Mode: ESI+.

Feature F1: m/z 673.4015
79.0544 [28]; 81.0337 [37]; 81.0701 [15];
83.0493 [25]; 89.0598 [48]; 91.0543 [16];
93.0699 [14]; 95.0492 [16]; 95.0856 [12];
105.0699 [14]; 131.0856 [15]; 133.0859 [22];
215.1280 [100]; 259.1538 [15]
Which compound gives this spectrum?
Ion formula probably C31H61O15+. Confidence 0.54. Eluted at 4.1 min.
Annotated peaks: 79.0544 = C6H7+; 81.0337 = C5H5O+; 81.0701 = C6H9+; 83.0493 = C5H7O+; 89.0598 = C4H9O2+; 91.0543 = C7H7+; 93.0699 = C7H9+; 95.0492 = C6H7O+; 95.0856 = C7H11+; 105.0699 = C8H9+; 131.0856 = C10H11+; 215.1280 = C11H19O4+; 259.1538 = C13H23O5+
Chance of each structure for C31H60O15 [M+H]+: O=C(O)CCCCCCCC(=O)OCCOCCOCCOCCOCCOCCOCCOCCOCCOCCOCCO (in silico) (0.21); something else (0.79)

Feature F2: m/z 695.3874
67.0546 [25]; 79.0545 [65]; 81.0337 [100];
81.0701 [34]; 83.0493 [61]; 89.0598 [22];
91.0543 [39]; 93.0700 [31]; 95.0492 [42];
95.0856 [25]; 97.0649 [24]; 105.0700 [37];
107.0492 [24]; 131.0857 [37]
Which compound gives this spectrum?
By mass alone: 131.0857 C10H11+, 107.0492 C7H7O+, 105.0700 C8H9+, 97.0649 C6H9O+, 95.0856 C7H11+, 95.0492 C6H7O+, 93.0700 C7H9+, 91.0543 C7H7+, 89.0598 C4H9O2+, 83.0493 C5H7O+, 81.0701 C6H9+, 81.0337 C5H5O+, 79.0545 C6H7+, 67.0546 C5H7+. Tentative formulas, best first: C51H51O2+ (100% of fragment height). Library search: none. Eluted at 4.2 min.

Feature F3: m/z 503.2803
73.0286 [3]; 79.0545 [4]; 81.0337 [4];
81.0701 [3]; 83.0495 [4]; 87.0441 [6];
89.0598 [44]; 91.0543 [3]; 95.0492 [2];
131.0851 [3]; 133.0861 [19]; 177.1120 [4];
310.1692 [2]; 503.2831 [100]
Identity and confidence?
By mass alone: 131.0851 C10H11+, 95.0492 C6H7O+, 91.0543 C7H7+, 89.0598 C4H9O2+, 87.0441 C4H7O2+, 83.0495 C5H7O+, 81.0701 C6H9+, 81.0337 C5H5O+, 79.0545 C6H7+, 73.0286 C3H5O2+. No formula scored well. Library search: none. Eluted at 4.2 min.

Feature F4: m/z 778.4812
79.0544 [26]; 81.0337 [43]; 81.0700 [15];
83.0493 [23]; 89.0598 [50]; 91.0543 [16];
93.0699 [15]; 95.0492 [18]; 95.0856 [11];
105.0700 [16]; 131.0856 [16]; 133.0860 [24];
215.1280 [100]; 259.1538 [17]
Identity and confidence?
C35H72NO17+; most likely C35H68O17 as [M+NH4]+. No structure assigned. Confidence 0.76. Eluted at 4.2 min.
Annotated peaks: 79.0544 = C6H7+; 81.0337 = C5H5O+; 81.0700 = C6H9+; 83.0493 = C5H7O+; 89.0598 = C4H9O2+; 91.0543 = C7H7+; 93.0699 = C7H9+; 95.0492 = C6H7O+; 95.0856 = C7H11+; 105.0700 = C8H9+; 131.0856 = C10H11+; 215.1280 = C11H19O4+; 259.1538 = C13H23O5+
Chance of each structure for C35H68O17 [M+NH4]+: O=C(O)CCCCCCCC(=O)OCCOCCOCCOCCOCCOCCOCCOCCOCCOCCOCCOCCOCCO (in silico) (0.22); something else (0.78)

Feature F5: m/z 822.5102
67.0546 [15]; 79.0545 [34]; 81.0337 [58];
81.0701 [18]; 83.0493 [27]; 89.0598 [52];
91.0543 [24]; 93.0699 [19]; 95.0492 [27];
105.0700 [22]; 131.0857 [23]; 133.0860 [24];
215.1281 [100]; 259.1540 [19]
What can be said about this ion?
By mass alone: 131.0857 C10H11+, 105.0700 C8H9+, 95.0492 C6H7O+, 93.0699 C7H9+, 91.0543 C7H7+, 89.0598 C4H9O2+, 83.0493 C5H7O+, 81.0701 C6H9+, 81.0337 C5H5O+, 79.0545 C6H7+, 67.0546 C5H7+. No formula scored well. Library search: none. Eluted at 4.2 min.

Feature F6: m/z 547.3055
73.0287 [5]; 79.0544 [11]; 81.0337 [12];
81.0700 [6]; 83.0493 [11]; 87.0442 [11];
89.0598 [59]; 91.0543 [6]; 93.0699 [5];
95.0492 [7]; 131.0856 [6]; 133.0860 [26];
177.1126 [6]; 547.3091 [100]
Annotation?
By mass alone: 131.0856 C10H11+, 95.0492 C6H7O+, 93.0699 C7H9+, 91.0543 C7H7+, 89.0598 C4H9O2+, 87.0442 C4H7O2+, 83.0493 C5H7O+, 81.0700 C6H9+, 81.0337 C5H5O+, 79.0544 C6H7+, 73.0287 C3H5O2+. No formula scored well. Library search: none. Eluted at 4.2 min.

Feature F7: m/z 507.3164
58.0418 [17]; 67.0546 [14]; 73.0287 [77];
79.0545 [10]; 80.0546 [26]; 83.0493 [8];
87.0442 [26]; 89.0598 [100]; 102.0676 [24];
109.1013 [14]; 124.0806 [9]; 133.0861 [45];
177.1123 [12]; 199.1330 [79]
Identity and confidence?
Tentative formulas, best first: C25H47O10+ (88% of fragment height). Top candidate: [M+H]+ of C25H46O10. Under C25H47O10+: main product ions: 199.1330 C11H19O3+, 109.1013 C8H13+, 89.0598 C4H9O2+, 87.0442 C4H7O2+, 83.0493 C5H7O+, 79.0545 C6H7+, 73.0287 C3H5O2+, 67.0546 C5H7+. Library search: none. Eluted at 4.3 min.

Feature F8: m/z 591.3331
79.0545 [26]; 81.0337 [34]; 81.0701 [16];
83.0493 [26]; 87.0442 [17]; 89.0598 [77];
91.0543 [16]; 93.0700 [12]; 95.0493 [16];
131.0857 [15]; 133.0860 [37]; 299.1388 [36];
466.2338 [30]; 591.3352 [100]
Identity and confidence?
By mass alone: 131.0857 C10H11+, 95.0493 C6H7O+, 93.0700 C7H9+, 91.0543 C7H7+, 89.0598 C4H9O2+, 87.0442 C4H7O2+, 83.0493 C5H7O+, 81.0701 C6H9+, 81.0337 C5H5O+, 79.0545 C6H7+. Tentative formulas, best first: C24H51N2O14+ (94% of fragment height). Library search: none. Eluted at 4.3 min.

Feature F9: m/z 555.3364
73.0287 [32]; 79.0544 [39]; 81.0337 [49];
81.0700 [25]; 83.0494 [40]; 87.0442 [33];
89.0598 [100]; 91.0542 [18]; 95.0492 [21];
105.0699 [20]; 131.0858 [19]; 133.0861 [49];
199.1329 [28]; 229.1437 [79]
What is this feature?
Ion formula probably C26H51O12+. Confidence 0.57. Eluted at 4.3 min.
Annotated peaks: 73.0287 = C3H5O2+; 79.0544 = C6H7+; 81.0337 = C5H5O+; 81.0700 = C6H9+; 83.0494 = C5H7O+; 87.0442 = C4H7O2+; 89.0598 = C4H9O2+; 91.0542 = C7H7+; 95.0492 = C6H7O+; 105.0699 = C8H9+; 131.0858 = C10H11+; 199.1329 = C11H19O3+; 229.1437 = C12H21O4+
Chance of each structure for C26H50O12 [M+H]+: O=C(CCCCCCCCC(=O)OCCOCCOCCOCCO)OCCOCCOCCOCCO (0.18); O=C(O)CCCCCCCCC(=O)OCCOCCOCCOCCOCCOCCOCCOCCO (in silico) (0.05); something else (0.77)

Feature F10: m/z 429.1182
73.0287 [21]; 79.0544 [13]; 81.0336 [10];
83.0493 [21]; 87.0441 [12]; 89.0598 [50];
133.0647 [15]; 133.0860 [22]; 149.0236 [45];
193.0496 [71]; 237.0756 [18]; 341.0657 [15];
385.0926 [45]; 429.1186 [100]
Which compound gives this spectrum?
Ion formula probably C22H21O9+. This scan alone may not settle the call. Confidence 0.72. Eluted at 4.3 min.
Annotated peaks: 73.0287 = C3H5O2+; 79.0544 = C6H7+; 81.0336 = C5H5O+; 83.0493 = C5H7O+; 87.0441 = C4H7O2+; 89.0598 = C4H9O2+; 133.0647 = C9H9O+; 149.0236 = C8H5O3+; 193.0496 = C10H9O4+; 237.0756 = C12H13O5+; 341.0657 = C18H13O7+ loss of C4H8O2; 385.0926 = C20H17O8+ loss of C2H4O; 429.1186 = precursor
Chance of each structure for C22H20O9 [M+H]+: O=C1OCCOCCOC(=O)c2ccc(cc2)C(=O)OCCOC(=O)c2ccc1cc2 (0.26); O=C1OCCOCCOC(=O)c2cccc(c2)C(=O)OCCOC(=O)c2cccc1c2 (0.09); O=C1OCCOCCOC(=O)c2ccccc2C(=O)OCCOC(=O)c2ccccc21 (0.05); something else (0.60)

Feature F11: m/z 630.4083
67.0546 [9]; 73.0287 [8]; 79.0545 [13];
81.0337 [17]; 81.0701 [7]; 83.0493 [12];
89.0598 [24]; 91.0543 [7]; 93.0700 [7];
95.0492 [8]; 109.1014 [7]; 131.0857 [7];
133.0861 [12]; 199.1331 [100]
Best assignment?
By mass alone: 131.0857 C10H11+, 109.1014 C8H13+, 95.0492 C6H7O+, 93.0700 C7H9+, 91.0543 C7H7+, 89.0598 C4H9O2+, 83.0493 C5H7O+, 81.0701 C6H9+, 81.0337 C5H5O+, 79.0545 C6H7+, 73.0287 C3H5O2+, 67.0546 C5H7+. No formula scored well. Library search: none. Eluted at 4.3 min.

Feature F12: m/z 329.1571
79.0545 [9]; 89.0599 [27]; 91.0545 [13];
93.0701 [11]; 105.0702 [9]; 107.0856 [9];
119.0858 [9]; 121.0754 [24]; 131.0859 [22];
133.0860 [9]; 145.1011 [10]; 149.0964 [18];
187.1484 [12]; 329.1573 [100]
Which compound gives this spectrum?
By mass alone: 149.0964 C10H13O+, 145.1011 C11H13+, 131.0859 C10H11+, 119.0858 C9H11+, 107.0856 C8H11+, 105.0702 C8H9+, 93.0701 C7H9+, 91.0545 C7H7+, 89.0599 C4H9O2+, 79.0545 C6H7+. No formula scored well. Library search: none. Eluted at 4.3 min.

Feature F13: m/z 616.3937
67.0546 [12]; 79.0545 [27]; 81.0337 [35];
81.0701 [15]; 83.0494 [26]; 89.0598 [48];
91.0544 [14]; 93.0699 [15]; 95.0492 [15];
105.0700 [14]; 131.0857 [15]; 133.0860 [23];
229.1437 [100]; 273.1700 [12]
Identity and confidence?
By mass alone: 131.0857 C10H11+, 105.0700 C8H9+, 95.0492 C6H7O+, 93.0699 C7H9+, 91.0544 C7H7+, 89.0598 C4H9O2+, 83.0494 C5H7O+, 81.0701 C6H9+, 81.0337 C5H5O+, 79.0545 C6H7+, 67.0546 C5H7+. No formula scored well. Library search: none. Eluted at 4.3 min.

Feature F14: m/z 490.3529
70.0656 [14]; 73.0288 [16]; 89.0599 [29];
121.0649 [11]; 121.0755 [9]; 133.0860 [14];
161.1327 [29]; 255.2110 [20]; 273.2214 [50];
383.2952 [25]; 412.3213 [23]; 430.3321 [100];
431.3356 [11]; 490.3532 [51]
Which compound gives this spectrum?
C29H48NO5+; most likely C29H47NO5 as [M+H]+. No structure assigned. Confidence 0.88. Eluted at 4.4 min.
Annotated peaks: 70.0656 = C4H8N+; 73.0288 = C3H5O2+; 121.0649 = C8H9O+; 161.1327 = C12H17+; 255.2110 = C19H27+; 273.2214 = C19H29O+; 383.2952 = C26H39O2+; 412.3213 = C27H42NO2+ loss of C2H6O3; 430.3321 = C27H44NO3+ loss of C2H4O2; 490.3532 = precursor
Chance of each structure for C29H47NO5 [M+H]+: CC(=O)OC1CC(CO)CNC12OC1CC3C4CCC5CC(O)CCC5(C)C4CCC3(C)C1C2C (in silico) (0.15); CC(=O)OC1CCC2(C)C(CCC3C2CCC2(C)C3CC3OC4(NCC(CO)CC4O)C(C)C32)C1 (in silico) (0.03); something else (0.82)

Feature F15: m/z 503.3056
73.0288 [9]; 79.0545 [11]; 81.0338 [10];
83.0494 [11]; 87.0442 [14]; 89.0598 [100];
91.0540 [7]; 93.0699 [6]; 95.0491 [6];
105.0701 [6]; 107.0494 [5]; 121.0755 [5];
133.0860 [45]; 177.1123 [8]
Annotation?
[M+H]+ of C22H46O12, probably undecaethylene glycol, OCCOCCOCCOCCOCCOCCOCCOCCOCCOCCOCCO. Confidence 0.75. Eluted at 4.4 min.
Annotated peaks: 73.0288 = C3H5O2+; 79.0545 = C6H7+; 81.0338 = C5H5O+; 83.0494 = C5H7O+; 87.0442 = C4H7O2+; 89.0598 = C4H9O2+ (*CCOCCO); 91.0540 = C7H7+; 93.0699 = C7H9+; 95.0491 = C6H7O+; 105.0701 = C8H9+; 107.0494 = C7H7O+
Chance of each structure for C22H46O12 [M+H]+: undecaethylene glycol, OCCOCCOCCOCCOCCOCCOCCOCCOCCOCCOCCO (0.75); something else (0.25)

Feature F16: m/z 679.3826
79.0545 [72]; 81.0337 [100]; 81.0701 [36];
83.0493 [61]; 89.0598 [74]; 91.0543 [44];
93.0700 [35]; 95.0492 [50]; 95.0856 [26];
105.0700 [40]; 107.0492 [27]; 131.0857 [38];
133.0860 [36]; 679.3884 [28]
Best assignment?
Tentative formulas, best first: C40H55O9+ (100% of fragment height); C33H60O12P+ (100% of fragment height). Top candidate: [M+H]+ of C40H54O9. Under C40H55O9+: peaks explained: 131.0857 C10H11+, 107.0492 C7H7O+, 105.0700 C8H9+, 95.0856 C7H11+, 95.0492 C6H7O+, 93.0700 C7H9+, 91.0543 C7H7+, 83.0493 C5H7O+, 81.0701 C6H9+, 81.0337 C5H5O+, 79.0545 C6H7+. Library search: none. Eluted at 4.4 min.

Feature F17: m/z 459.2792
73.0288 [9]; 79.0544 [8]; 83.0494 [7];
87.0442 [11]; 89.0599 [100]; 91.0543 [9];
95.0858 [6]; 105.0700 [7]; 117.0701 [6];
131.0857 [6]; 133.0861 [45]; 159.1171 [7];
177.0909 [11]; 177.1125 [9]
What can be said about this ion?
[M+H]+ of C20H42O11; probably decaethylene glycol, OCCOCCOCCOCCOCCOCCOCCOCCOCCOCCO or a near isomer. Class: Organooxygen compounds. Confidence 0.84. Eluted at 4.4 min.
Annotated peaks: 73.0288 = C3H5O2+; 79.0544 = C6H7+; 83.0494 = C5H7O+; 87.0442 = C4H7O2+; 89.0599 = C4H9O2+; 91.0543 = C7H7+; 95.0858 = C7H11+; 105.0700 = C8H9+; 117.0701 = C9H9+; 131.0857 = C10H11+; 159.1171 = C12H15+; 177.0909 = C11H13O2+
Chance of each structure for C20H42O11 [M+H]+: decaethylene glycol, OCCOCCOCCOCCOCCOCCOCCOCCOCCOCCO (0.43); something else (0.57)

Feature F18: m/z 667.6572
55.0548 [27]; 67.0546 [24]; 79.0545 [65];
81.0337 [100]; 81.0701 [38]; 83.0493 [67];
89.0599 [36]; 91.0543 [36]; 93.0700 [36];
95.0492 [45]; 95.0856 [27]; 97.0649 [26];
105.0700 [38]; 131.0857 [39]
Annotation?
By mass alone: 131.0857 C10H11+, 105.0700 C8H9+, 97.0649 C6H9O+, 95.0856 C7H11+, 95.0492 C6H7O+, 93.0700 C7H9+, 91.0543 C7H7+, 89.0599 C4H9O2+, 83.0493 C5H7O+, 81.0701 C6H9+, 81.0337 C5H5O+, 79.0545 C6H7+, 67.0546 C5H7+, 55.0548 C4H7+. No formula scored well. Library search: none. Eluted at 4.4 min.

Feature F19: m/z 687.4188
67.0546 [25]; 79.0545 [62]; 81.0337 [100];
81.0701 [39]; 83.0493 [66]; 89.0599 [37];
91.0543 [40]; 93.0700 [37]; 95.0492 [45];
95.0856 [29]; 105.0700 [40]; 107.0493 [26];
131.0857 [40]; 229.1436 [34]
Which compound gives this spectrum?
Ion formula probably C32H63O15+. Another ion of the same compound would help confirm this. Confidence 0.77. Eluted at 4.4 min.
Annotated peaks: 67.0546 = C5H7+; 79.0545 = C6H7+; 81.0337 = C5H5O+; 81.0701 = C6H9+; 83.0493 = C5H7O+; 89.0599 = C4H9O2+; 91.0543 = C7H7+; 93.0700 = C7H9+; 95.0492 = C6H7O+; 95.0856 = C7H11+; 105.0700 = C8H9+; 107.0493 = C7H7O+; 131.0857 = C10H11+; 229.1436 = C12H21O4+

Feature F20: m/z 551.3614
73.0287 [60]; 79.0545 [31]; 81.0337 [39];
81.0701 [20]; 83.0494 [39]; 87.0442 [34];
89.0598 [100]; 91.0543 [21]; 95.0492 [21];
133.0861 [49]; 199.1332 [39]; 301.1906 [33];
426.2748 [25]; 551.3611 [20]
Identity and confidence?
By mass alone: 95.0492 C6H7O+, 91.0543 C7H7+, 89.0598 C4H9O2+, 87.0442 C4H7O2+, 83.0494 C5H7O+, 81.0701 C6H9+, 81.0337 C5H5O+, 79.0545 C6H7+, 73.0287 C3H5O2+. No formula scored well. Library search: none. Eluted at 4.4 min.

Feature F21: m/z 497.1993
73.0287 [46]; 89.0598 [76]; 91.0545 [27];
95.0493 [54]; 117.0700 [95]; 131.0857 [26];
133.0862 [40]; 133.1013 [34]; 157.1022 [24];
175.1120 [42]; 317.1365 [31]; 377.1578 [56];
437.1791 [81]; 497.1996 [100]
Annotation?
Ion formula probably C22H34NaO11+. Confidence 0.56. Eluted at 4.5 min.
Annotated peaks: 73.0287 = C3H5O2+; 89.0598 = C4H9O2+; 91.0545 = C7H7+; 95.0493 = C6H7O+; 117.0700 = C9H9+; 131.0857 = C10H11+; 157.1022 = C12H13+; 175.1120 = C12H15O+; 317.1365 = C16H22NaO5+; 377.1578 = C18H26NaO7+; 437.1791 = C20H30NaO9+ loss of C2H4O2; 497.1996 = precursor

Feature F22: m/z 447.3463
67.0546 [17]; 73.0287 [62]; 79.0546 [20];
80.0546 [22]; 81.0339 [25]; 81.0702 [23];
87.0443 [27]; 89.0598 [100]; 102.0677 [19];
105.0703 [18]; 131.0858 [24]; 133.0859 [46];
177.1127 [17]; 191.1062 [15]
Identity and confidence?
Ion formula probably C28H47O4+. This scan alone may not settle the call. Confidence 0.87. Eluted at 4.5 min.
Annotated peaks: 67.0546 = C5H7+; 73.0287 = C3H5O2+; 79.0546 = C6H7+; 81.0339 = C5H5O+; 81.0702 = C6H9+; 87.0443 = C4H7O2+; 105.0703 = C8H9+; 131.0858 = C10H11+; 191.1062 = C12H15O2+

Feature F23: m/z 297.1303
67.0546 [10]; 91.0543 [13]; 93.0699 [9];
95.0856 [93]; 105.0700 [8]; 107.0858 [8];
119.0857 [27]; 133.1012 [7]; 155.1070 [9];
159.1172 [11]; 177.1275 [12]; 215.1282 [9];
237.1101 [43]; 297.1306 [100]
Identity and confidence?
C13H22NaO6+; most likely C13H22O6 as [M+Na]+. No structure assigned. Confidence 0.82. Eluted at 4.6 min.
Annotated peaks: 67.0546 = C5H7+; 91.0543 = C7H7+; 93.0699 = C7H9+; 95.0856 = C7H11+; 105.0700 = C8H9+; 107.0858 = C8H11+; 119.0857 = C9H11+; 155.1070 = C9H15O2+; 159.1172 = C12H15+; 177.1275 = C12H17O+; 215.1282 = C11H19O4+ loss of C2H3NaO2; 237.1101 = C11H18NaO4+ loss of C2H4O2; 297.1306 = precursor
Chance of each structure for C13H22O6 [M+Na]+: (3,5-diacetyloxy-2,4-dimethylpentyl) acetate, CC(=O)OCC(C)C(OC(C)=O)C(C)COC(C)=O (0.05); 2,2-bis(acetyloxymethyl)pentyl acetate, CCCC(COC(C)=O)(COC(C)=O)COC(C)=O (0.05); 4,7-diacetyloxyheptyl acetate, CC(=O)OCCCC(CCCOC(C)=O)OC(C)=O (0.04); something else (0.86)

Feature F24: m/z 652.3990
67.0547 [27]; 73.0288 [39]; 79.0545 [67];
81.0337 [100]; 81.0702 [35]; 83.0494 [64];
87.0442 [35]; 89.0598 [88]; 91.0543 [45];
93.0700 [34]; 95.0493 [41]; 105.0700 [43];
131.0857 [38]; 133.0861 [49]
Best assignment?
By mass alone: 131.0857 C10H11+, 105.0700 C8H9+, 95.0493 C6H7O+, 93.0700 C7H9+, 91.0543 C7H7+, 89.0598 C4H9O2+, 87.0442 C4H7O2+, 83.0494 C5H7O+, 81.0702 C6H9+, 81.0337 C5H5O+, 79.0545 C6H7+, 73.0288 C3H5O2+, 67.0547 C5H7+. No formula scored well. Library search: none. Eluted at 4.6 min.

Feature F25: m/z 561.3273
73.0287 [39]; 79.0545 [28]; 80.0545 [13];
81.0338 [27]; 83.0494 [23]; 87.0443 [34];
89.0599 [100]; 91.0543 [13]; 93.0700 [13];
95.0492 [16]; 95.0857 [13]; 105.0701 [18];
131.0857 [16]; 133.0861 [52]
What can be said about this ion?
Ion formula probably C28H49O11+. This spectrum alone may not be enough to confirm it. Confidence 0.77. Eluted at 4.6 min.
Annotated peaks: 73.0287 = C3H5O2+; 79.0545 = C6H7+; 81.0338 = C5H5O+; 83.0494 = C5H7O+; 87.0443 = C4H7O2+; 89.0599 = C4H9O2+; 91.0543 = C7H7+; 93.0700 = C7H9+; 95.0492 = C6H7O+; 95.0857 = C7H11+; 105.0701 = C8H9+; 131.0857 = C10H11+

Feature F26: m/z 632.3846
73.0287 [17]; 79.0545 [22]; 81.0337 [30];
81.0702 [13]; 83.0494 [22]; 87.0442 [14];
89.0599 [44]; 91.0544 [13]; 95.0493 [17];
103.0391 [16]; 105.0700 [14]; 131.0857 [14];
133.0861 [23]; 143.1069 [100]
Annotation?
Tentatively CCCCCC(=O)OCCOCCOCCOCCOCCOCCOCCOCCOCCOCCOCC(=O)O (C28H54O14, [M+NH4]+). Confidence 0.57. Eluted at 4.6 min.
Annotated peaks: 73.0287 = C3H5O2+; 79.0545 = C6H7+; 81.0337 = C5H5O+; 81.0702 = C6H9+; 83.0494 = C5H7O+; 87.0442 = C4H7O2+; 89.0599 = C4H9O2+; 91.0544 = C7H7+; 95.0493 = C6H7O+; 103.0391 = C4H7O3+; 105.0700 = C8H9+; 131.0857 = C10H11+; 143.1069 = C8H15O2+
Chance of each structure for C28H54O14 [M+NH4]+: CCCCCC(=O)OCCOCCOCCOCCOCCOCCOCCOCCOCCOCCOCC(=O)O (0.57); something else (0.43)

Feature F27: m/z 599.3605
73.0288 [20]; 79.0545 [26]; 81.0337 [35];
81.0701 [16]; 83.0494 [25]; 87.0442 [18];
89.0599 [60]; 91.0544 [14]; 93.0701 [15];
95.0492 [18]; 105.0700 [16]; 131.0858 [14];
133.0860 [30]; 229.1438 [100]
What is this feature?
Ion formula probably C28H55O13+. Another ion of the same compound would help confirm this. Confidence 0.77. Eluted at 4.6 min.
Annotated peaks: 73.0288 = C3H5O2+; 79.0545 = C6H7+; 81.0337 = C5H5O+; 81.0701 = C6H9+; 83.0494 = C5H7O+; 87.0442 = C4H7O2+; 89.0599 = C4H9O2+; 91.0544 = C7H7+; 93.0701 = C7H9+; 95.0492 = C6H7O+; 105.0700 = C8H9+; 131.0858 = C10H11+; 229.1438 = C12H21O4+

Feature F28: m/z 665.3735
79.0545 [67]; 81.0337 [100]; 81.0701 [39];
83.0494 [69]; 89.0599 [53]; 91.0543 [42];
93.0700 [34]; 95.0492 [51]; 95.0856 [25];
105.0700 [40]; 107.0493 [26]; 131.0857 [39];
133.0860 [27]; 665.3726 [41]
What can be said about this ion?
Tentative formulas, best first: C32H57O14+ (100% of fragment height). Top candidate: [M+H]+ of C32H56O14. Under C32H57O14+: fragments: 131.0857 C10H11+, 107.0493 C7H7O+, 105.0700 C8H9+, 95.0856 C7H11+, 95.0492 C6H7O+, 93.0700 C7H9+, 91.0543 C7H7+, 89.0599 C4H9O2+, 83.0494 C5H7O+, 81.0701 C6H9+, 81.0337 C5H5O+, 79.0545 C6H7+. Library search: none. Eluted at 4.7 min.

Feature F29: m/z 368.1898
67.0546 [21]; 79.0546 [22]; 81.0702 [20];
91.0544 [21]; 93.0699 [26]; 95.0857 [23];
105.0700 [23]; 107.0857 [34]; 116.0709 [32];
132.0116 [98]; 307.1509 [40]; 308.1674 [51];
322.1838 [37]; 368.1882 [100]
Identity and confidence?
C19H30NO4S+; most likely C19H29NO4S as [M+H]+. No structure assigned. Confidence 0.85. Eluted at 4.7 min.
Annotated peaks: 67.0546 = C5H7+; 79.0546 = C6H7+; 81.0702 = C6H9+; 91.0544 = C7H7+; 93.0699 = C7H9+; 95.0857 = C7H11+; 105.0700 = C8H9+; 107.0857 = C8H11+; 116.0709 = C5H10NO2+; 132.0116 = C4H6NO2S+; 308.1674 = C17H26NO2S+ loss of C2H4O2; 322.1838 = C18H28NO2S+ loss of CH2O2; 368.1882 = precursor

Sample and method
Source: Homo sapiens
Instrument: Q Exactive
Material: feces
Extract: 50% methanol
Swab type: S1
Method: C18 RP-UHPLC Q Exactive positive
Title: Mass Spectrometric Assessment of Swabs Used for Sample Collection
Tags: Swab, metabolomics, GNPS, feces
